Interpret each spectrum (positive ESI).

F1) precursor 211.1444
- over 30%: 211.145 [precursor], 105.034 [C7H5O+ (loss of C4H14N2O)]
- 5 to 30%: 183.150 [C10H19N2O+ (loss of CO)], 165.091 [C10H13O2+ (loss of CH6N2)], 149.060, 109.101 [C8H13+ (loss of C3H6N2O2)], 98.060 [C5H8NO+ (loss of C6H11NO)], 95.086 [C7H11+ (loss of C4H8N2O2)], 86.097 [C5H12N+ (loss of C6H7NO2)], 81.070 [C6H9+ (loss of C5H10N2O2)]
- up to 5%: 194.117, 175.149, 135.118 [C10H15+ (loss of CH4N2O2)], 91.054 [C7H7+ (loss of C4H12N2O2)]
Annotation: [M+H]+ of C11H18N2O2; a weak lead is Cyclo(proline-leucine), CC(C)CC1NC(=O)C2CCCN2C1=O or something close to it. Estimated probability 0.69. Elutes at 28 s.
Ranked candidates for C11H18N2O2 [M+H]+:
- Cyclo(proline-leucine), CC(C)CC1NC(=O)C2CCCN2C1=O 0.47
- CC(C)CC1C(=O)NC2CCCN2C1=O 0.04
- not listed 0.49

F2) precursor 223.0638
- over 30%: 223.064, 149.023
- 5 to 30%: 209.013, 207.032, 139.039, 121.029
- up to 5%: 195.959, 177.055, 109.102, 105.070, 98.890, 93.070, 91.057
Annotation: Reads as calcium adduct ion (CaC10H15O3+). Estimated probability 0.57. Elutes at 24 s.

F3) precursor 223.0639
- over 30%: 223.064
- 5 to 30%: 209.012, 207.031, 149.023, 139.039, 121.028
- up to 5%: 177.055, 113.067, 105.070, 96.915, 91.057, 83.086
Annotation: By mass alone: 105.070 C8H9+, 83.086 C6H11+. No formula scored well. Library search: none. Elutes at 29 s.

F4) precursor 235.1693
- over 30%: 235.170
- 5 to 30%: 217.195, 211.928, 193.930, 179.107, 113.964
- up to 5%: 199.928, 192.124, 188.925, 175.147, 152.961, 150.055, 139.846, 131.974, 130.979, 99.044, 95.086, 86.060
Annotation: C15H23O2+; most likely C15H22O2 as [M+H]+. No structure assigned. Elutes at 30 s.

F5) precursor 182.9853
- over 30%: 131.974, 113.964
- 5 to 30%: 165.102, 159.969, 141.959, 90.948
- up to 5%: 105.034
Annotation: Likely inorganic or metal-containing ion. Estimated probability 0.80. Elutes at 47 s.

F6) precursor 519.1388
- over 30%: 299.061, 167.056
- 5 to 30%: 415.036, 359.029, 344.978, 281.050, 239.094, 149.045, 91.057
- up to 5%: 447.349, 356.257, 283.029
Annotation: Likely siloxane background ion. Estimated probability 0.95. Elutes at 20 s.

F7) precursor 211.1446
- over 30%: 211.144 [precursor], 105.034 [C7H5O+ (loss of C4H14N2O)]
- 5 to 30%: 183.149 [C10H19N2O+ (loss of CO)], 165.091 [C10H13O2+ (loss of CH6N2)], 149.060, 109.101 [C8H13+ (loss of C3H6N2O2)], 97.101 [C7H13+ (loss of C4H6N2O2)], 95.086 [C7H11+ (loss of C4H8N2O2)], 86.097 [C5H12N+ (loss of C6H7NO2)], 81.070 [C6H9+ (loss of C5H10N2O2)]
- up to 5%: 201.098, 138.128, 137.133, 133.101, 114.091, 99.044, 91.054 [C7H7+ (loss of C4H12N2O2)], 83.086
Annotation: [M+H]+ of C11H18N2O2; a weak lead is Cyclo(proline-leucine), CC(C)CC1NC(=O)C2CCCN2C1=O or something close to it. Likely class: Carboxylic acids and derivatives. Estimated probability 0.67. Elutes at 22 s.
Ranked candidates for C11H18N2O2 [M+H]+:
- Cyclo(proline-leucine), CC(C)CC1NC(=O)C2CCCN2C1=O 0.46
- CC(C)CC1C(=O)NC2CCCN2C1=O 0.04
- not listed 0.50

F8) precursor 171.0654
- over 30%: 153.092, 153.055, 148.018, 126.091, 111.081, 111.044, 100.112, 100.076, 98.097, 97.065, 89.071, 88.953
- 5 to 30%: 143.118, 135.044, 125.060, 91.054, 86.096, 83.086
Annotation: Losses from the precursor: H2O to 153.055, 2 H2O to 135.044, C2H4O2 to 111.044, C2H2O3 to 97.065. By mass alone: 111.081 C7H11O+, 97.065 C6H9O+, 91.054 C7H7+, 89.071 C3H9N2O+, 83.086 C6H11+. Often a marker: 91.054 (benzyl or tropylium); isomers are possible. No formula scored well. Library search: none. Elutes at 49 s.

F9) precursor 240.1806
- over 30%: 195.123 [C8H19O5+ (loss of C2H7N)], 89.060 [C4H9O2+ (loss of C6H17NO3)]
- 5 to 30%: 177.112 [C8H17O4+ (loss of C2H9NO)], 133.086
- up to 5%: 151.097 [C6H15O4+ (*OCCOCCOCCO)], 107.070 [C4H11O3+ (*OCCOCCO)]
Annotation: [M+NH4]+ of C10H22O5, probably 3,6,9,12-Tetraoxatetradecan-1-ol, CCOCCOCCOCCOCCO. Likely class: Organooxygen compounds. Estimated probability 0.73. Elutes at 37 s.
Ranked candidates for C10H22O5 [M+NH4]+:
- 3,6,9,12-Tetraoxatetradecan-1-ol, CCOCCOCCOCCOCCO 0.73
- not listed 0.27

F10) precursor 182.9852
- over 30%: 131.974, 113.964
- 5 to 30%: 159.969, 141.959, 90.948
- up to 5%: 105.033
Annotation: Likely inorganic or metal-containing ion. Estimated probability 0.80. Elutes at 40 s.

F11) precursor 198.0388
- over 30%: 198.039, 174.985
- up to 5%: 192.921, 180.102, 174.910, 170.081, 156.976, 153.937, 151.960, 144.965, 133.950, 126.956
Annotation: Likely inorganic or metal-containing ion. Estimated probability 0.80. Elutes at 45 s.

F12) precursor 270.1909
- over 30%: 175.097 [C8H15O4+ (loss of C3H13NO2)], 87.044 [C4H7O2+ (loss of C7H21NO4)]
- 5 to 30%: 193.107 [C8H17O5+ (loss of C3H11NO)]
- up to 5%: 121.065
Annotation: Best ion formula, uncertain: C11H28NO6+. Estimated probability 0.50. Elutes at 41 s.

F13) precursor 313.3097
- over 30%: 257.247 [C16H33O2+ (loss of C4H8)]
- 5 to 30%: 118.938, 117.091 [C6H13O2+ (loss of C14H28)], 109.101 [C8H13+], 103.075 [C5H11O2+], 95.086 [C7H11+], 91.054, 89.060, 86.926, 85.101 [C6H13+]
Annotation: C20H41O2+; most likely C20H40O2 as [M+H]+. No structure assigned. Estimated probability 0.91. Elutes at 17 s.
Ranked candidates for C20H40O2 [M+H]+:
- Butyl palmitate, CCCCCCCCCCCCCCCC(=O)OCCCC 0.06
- Isobutyl palmitate, CCCCCCCCCCCCCCCC(=O)OCC(C)C 0.05
- not listed 0.89

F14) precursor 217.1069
- over 30%: 217.107 [precursor], 173.081 [C8H13O4+ (loss of C2H4O)], 155.070 [C8H11O3+ (loss of C2H6O2)], 111.044 [C6H7O2+ (loss of C4H10O3)]
- 5 to 30%: 199.096 [C10H15O4+ (loss of H2O)], 129.070, 129.055 [C6H9O3+ (loss of C4H8O2)], 101.060 [C5H9O2+ (loss of C5H8O3)], 89.060 [C4H9O2+ (loss of C6H8O3)], 83.049 [C5H7O+ (loss of C5H10O4)]
- up to 5%: 147.081, 119.086 [C9H11+ (loss of CH6O5)]
Annotation: [M+H]+ of C10H16O5; a weak lead is Lactone G (AA-DEG), O=C1CCCCC(=O)OCCOCCO1 or something close to it. Estimated probability 0.61. Elutes at 20 s.
Ranked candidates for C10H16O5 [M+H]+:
- Lactone G (AA-DEG), O=C1CCCCC(=O)OCCOCCO1 0.39
- not listed 0.61

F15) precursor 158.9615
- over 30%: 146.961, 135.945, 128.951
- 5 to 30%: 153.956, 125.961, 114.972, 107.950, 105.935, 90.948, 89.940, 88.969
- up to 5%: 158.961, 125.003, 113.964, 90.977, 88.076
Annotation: Likely inorganic or metal-containing ion. Estimated probability 0.80. Elutes at 45 s.

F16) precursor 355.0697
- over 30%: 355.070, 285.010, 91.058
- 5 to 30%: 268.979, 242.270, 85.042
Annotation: Likely siloxane background ion. Estimated probability 0.95. Elutes at 26 s.

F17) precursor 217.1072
- over 30%: 217.107 [precursor], 173.081 [C8H13O4+ (loss of C2H4O)], 155.070 [C8H11O3+ (loss of C2H6O2)], 111.044 [C6H7O2+ (loss of C4H10O3)]
- 5 to 30%: 199.097 [C10H15O4+ (loss of H2O)], 129.070, 129.055 [C6H9O3+ (loss of C4H8O2)], 101.060 [C5H9O2+ (loss of C5H8O3)], 89.060 [C4H9O2+ (loss of C6H8O3)], 83.049 [C5H7O+ (loss of C5H10O4)]
- up to 5%: 175.111, 119.086
Annotation: [M+H]+ of C10H16O5; a weak lead is Lactone G (AA-DEG), O=C1CCCCC(=O)OCCOCCO1 or something close to it. Estimated probability 0.61. Elutes at 26 s.
Ranked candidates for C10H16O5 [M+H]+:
- Lactone G (AA-DEG), O=C1CCCCC(=O)OCCOCCO1 0.38
- not listed 0.62

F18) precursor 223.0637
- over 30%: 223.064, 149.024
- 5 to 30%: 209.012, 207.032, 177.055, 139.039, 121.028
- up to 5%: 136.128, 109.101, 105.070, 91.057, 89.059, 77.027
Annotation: Reads as calcium adduct ion (CaC10H15O3+). Estimated probability 0.57. Elutes at 19 s.

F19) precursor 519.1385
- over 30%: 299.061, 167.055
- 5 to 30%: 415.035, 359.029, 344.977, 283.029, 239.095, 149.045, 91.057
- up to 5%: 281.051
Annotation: Likely siloxane background ion. Estimated probability 0.95. Elutes at 26 s.

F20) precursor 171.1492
- over 30%: 171.149 [precursor], 89.071 [C3H9N2O+ (loss of C6H10)], 83.086 [C6H11+ (loss of C3H8N2O)]
- 5 to 30%: 143.085, 135.117, 111.080 [C7H11O+ (loss of C2H8N2)], 109.102 [C8H13+ (loss of CH6N2O)], 107.086 [C8H11+ (loss of CH8N2O)], 97.101 [C7H13+ (loss of C2H6N2O)], 97.065 [C6H9O+ (loss of C3H10N2)], 95.086 [C7H11+ (loss of C2H8N2O)], 93.070 [C7H9+ (loss of C2H10N2O)]
- up to 5%: 156.093, 153.128, 143.118 [C7H15N2O+ (loss of C2H4)], 125.096 [C8H13O+ (loss of CH6N2)], 81.070 [C6H9+ (loss of C3H10N2O)], 79.054 [C6H7+ (loss of C3H12N2O)]
Annotation: C9H19N2O+; most likely C9H18N2O as [M+H]+. No structure assigned. Estimated probability 0.85. Elutes at 22 s.
Ranked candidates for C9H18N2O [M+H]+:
- 3-Cyclohexyl-1,1-dimethylurea, CN(C)C(=O)NC1CCCCC1 0.24
- 1-Cyclohexyl-3-ethylurea, CCNC(=O)NC1CCCCC1 0.05
- not listed 0.71

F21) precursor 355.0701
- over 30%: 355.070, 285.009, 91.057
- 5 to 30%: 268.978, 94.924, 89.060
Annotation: Likely siloxane background ion. Estimated probability 0.95. Elutes at 16 s.

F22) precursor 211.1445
- over 30%: 211.145 [precursor], 105.034 [C7H5O+ (loss of C4H14N2O)]
- 5 to 30%: 183.149 [C10H19N2O+ (loss of CO)], 149.060, 109.101 [C8H13+ (loss of C3H6N2O2)], 95.085 [C7H11+ (loss of C4H8N2O2)], 86.096 [C5H12N+ (loss of C6H7NO2)], 81.070 [C6H9+ (loss of C5H10N2O2)]
- up to 5%: 193.158, 183.116, 175.146, 97.101 [C7H13+ (loss of C4H6N2O2)]
Annotation: [M+H]+ of C11H18N2O2; a weak lead is Cyclo(proline-leucine), CC(C)CC1NC(=O)C2CCCN2C1=O or something close to it. Likely class: Carboxylic acids and derivatives. Estimated probability 0.67. Elutes at 16 s.
Ranked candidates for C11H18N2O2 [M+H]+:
- Cyclo(proline-leucine), CC(C)CC1NC(=O)C2CCCN2C1=O 0.46
- CC(C)CC1C(=O)NC2CCCN2C1=O 0.04
- not listed 0.50

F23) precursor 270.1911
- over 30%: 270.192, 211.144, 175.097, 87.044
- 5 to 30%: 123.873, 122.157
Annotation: Best ion formula, uncertain: C12H24N5O2+. This scan alone may not settle the call. Elutes at 47 s.

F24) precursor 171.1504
- over 30%: 171.149 [precursor], 89.071 [C3H9N2O+ (loss of C6H10)], 83.086 [C6H11+ (loss of C3H8N2O)]
- 5 to 30%: 153.128, 153.092, 135.116, 107.086 [C8H11+ (loss of CH8N2O)], 97.101 [C7H13+ (loss of C2H6N2O)], 97.065 [C6H9O+ (loss of C3H10N2)], 95.086 [C7H11+ (loss of C2H8N2O)], 93.070 [C7H9+ (loss of C2H10N2O)]
- up to 5%: 143.085, 125.096 [C8H13O+ (loss of CH6N2)], 125.060, 111.081 [C7H11O+ (loss of C2H8N2)], 111.044, 85.065 [C5H9O+ (loss of C4H10N2)], 81.070 [C6H9+ (loss of C3H10N2O)]
Annotation: C9H19N2O+; most likely C9H18N2O as [M+H]+. No structure assigned. Estimated probability 0.89. Elutes at 27 s.

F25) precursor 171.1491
- over 30%: 171.150 [precursor], 89.071 [C3H9N2O+ (loss of C6H10)], 83.086 [C6H11+ (loss of C3H8N2O)]
- 5 to 30%: 153.127, 153.091, 143.086, 135.116, 111.080 [C7H11O+ (loss of C2H8N2)], 107.086 [C8H11+ (loss of CH8N2O)], 97.101 [C7H13+ (loss of C2H6N2O)], 97.065 [C6H9O+ (loss of C3H10N2)], 93.070 [C7H9+ (loss of C2H10N2O)]
- up to 5%: 125.096 [C8H13O+ (loss of CH6N2)], 111.117 [C8H15+ (loss of CH4N2O)], 109.101 [C8H13+ (loss of CH6N2O)], 95.085 [C7H11+ (loss of C2H8N2O)], 86.097 [C5H12N+ (loss of C4H7NO)], 81.070 [C6H9+ (loss of C3H10N2O)]
Annotation: C9H19N2O+; most likely C9H18N2O as [M+H]+. No structure assigned. Estimated probability 0.86. Elutes at 16 s.
Ranked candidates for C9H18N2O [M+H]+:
- 3-Cyclohexyl-1,1-dimethylurea, CN(C)C(=O)NC1CCCCC1 0.24
- 1-Cyclohexyl-3-ethylurea, CCNC(=O)NC1CCCCC1 0.05
- not listed 0.71

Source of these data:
Species: Amycolatopsis
Mass spectrometer: Q-Exactive
Preparation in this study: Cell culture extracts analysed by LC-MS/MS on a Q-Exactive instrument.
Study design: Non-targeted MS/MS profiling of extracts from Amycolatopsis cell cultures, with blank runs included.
Method: Q-Exactive LC-MS/MS
Material: cell culture extract
Title: Amycolatopsis Extracts
